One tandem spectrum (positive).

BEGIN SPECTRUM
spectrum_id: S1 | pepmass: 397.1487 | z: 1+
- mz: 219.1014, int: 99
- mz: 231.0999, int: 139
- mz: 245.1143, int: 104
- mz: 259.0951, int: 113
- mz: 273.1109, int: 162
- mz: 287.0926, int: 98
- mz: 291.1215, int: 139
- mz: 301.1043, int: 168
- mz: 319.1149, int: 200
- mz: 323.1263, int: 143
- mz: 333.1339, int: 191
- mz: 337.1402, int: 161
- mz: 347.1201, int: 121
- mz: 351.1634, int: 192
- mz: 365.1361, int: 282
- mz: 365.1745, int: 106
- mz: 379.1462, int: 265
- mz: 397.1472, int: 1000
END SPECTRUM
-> Likely formula C19H24O9 ([M+H]+, ion C19H25O9+). Retention time: 4.5 min.

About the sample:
Source given for the study: environmental samples
Instrument: Q Exactive
Study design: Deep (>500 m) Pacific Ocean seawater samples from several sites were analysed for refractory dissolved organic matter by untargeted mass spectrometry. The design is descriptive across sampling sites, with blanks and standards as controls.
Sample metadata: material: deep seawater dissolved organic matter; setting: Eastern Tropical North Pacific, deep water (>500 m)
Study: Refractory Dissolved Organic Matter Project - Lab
Keywords: dissolved organic matter
MassIVE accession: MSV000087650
